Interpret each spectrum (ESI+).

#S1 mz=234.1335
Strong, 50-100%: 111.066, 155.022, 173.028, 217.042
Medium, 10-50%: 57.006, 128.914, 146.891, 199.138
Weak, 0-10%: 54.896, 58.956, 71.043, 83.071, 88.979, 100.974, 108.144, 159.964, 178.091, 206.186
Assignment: Ion formula probably C10H20NO5+. Some main peaks are unassigned, so the spectrum may be mixed. Retention time: 17.2 min.

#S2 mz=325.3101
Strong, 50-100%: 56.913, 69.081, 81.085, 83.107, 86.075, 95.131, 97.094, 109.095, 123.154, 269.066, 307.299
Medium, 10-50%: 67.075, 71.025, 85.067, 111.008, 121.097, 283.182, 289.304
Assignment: Mass differences fit H2O to 307.299. Formula: undetermined. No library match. Retention time: 17.2 min.

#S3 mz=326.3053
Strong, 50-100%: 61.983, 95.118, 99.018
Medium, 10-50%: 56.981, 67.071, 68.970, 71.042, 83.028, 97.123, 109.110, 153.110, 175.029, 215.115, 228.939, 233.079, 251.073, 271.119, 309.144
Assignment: Ion formula probably C20H40NO2+. Some main peaks are unassigned, so the spectrum may be mixed. Retention time: 17.2 min.

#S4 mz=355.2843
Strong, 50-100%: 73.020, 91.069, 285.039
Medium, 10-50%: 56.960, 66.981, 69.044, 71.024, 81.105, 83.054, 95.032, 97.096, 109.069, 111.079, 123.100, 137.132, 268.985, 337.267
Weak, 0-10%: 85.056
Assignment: Ion formula probably C21H39O4+. Some main peaks are unassigned, so the spectrum may be mixed. Retention time: 17.2 min.

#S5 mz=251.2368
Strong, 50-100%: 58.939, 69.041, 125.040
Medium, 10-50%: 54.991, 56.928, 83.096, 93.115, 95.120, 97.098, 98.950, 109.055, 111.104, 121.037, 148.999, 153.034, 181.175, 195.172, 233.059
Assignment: Ion formula C17H31O+; adduct and structure open. A better scan would help confirm this. Retention time: 17.2 min.

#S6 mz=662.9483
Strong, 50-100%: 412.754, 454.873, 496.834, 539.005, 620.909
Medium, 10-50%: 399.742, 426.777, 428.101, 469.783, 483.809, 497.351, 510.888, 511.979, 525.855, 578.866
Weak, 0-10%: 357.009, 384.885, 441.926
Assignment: Reads as inorganic or metal-containing ion. (p = 0.65). Retention time: 17.2 min.

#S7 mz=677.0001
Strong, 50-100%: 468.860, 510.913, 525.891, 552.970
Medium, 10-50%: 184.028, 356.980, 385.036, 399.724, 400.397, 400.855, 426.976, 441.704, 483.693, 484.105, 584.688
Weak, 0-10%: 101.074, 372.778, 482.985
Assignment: Reads as inorganic or metal-containing ion. (p = 0.65). Retention time: 17.2 min.

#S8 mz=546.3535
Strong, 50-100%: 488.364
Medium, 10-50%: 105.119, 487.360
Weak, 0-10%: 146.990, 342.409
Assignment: Ion formula probably C26H54NNaO7P+. Another ion of the same compound would help confirm this. Retention time: 17.2 min.

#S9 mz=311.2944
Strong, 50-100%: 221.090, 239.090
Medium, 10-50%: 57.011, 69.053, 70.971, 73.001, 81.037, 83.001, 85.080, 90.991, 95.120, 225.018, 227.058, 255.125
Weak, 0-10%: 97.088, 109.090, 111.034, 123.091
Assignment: Ion formula probably C20H39O2+. Some main peaks are unassigned, so the spectrum may be mixed. Retention time: 17.2 min.

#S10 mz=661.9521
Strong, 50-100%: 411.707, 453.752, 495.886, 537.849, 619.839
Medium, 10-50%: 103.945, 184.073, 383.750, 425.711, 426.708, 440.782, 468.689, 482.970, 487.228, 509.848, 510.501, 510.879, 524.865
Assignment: Reads as inorganic or metal-containing ion. (p = 0.65). Retention time: 17.2 min.

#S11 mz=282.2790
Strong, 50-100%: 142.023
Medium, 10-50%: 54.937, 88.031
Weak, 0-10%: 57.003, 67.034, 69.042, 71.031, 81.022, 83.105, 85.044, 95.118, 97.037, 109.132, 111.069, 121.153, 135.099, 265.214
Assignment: Ion formula probably C18H36NO+. Some main peaks are unassigned, so the spectrum may be mixed. Retention time: 17.2 min.

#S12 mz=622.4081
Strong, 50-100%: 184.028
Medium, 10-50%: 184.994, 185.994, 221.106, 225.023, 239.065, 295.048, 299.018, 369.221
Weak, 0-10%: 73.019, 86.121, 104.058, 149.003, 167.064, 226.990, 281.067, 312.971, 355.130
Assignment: A weak lead: PC 23:1;O, C31H60NO9P, [M+H]+. A better scan would help confirm this. (p = 0.69). Retention time: 17.2 min.
Fragment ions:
  185.994: C6H5NO4P+
  184.028: C8H9O3P+•

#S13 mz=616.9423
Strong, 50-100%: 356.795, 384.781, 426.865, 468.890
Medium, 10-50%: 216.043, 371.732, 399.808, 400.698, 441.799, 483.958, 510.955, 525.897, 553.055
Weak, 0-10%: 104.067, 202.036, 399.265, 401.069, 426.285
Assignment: Reads as inorganic or metal-containing ion. (p = 0.65). Retention time: 17.2 min.

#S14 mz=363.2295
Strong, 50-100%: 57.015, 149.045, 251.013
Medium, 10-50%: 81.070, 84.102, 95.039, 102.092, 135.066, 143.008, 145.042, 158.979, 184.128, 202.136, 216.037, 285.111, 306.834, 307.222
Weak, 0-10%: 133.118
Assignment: Formula: undetermined. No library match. Retention time: 17.2 min.

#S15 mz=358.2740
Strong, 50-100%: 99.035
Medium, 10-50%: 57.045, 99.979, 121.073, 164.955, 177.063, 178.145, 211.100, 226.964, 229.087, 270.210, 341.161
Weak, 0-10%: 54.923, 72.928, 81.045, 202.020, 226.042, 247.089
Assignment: Formula: undetermined. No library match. Retention time: 17.2 min.

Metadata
Organism or sample type: Homo sapiens
Acquired on: Orbitrap Eclipse
Method: MS/MS in quadrupole linear ion trap
Material: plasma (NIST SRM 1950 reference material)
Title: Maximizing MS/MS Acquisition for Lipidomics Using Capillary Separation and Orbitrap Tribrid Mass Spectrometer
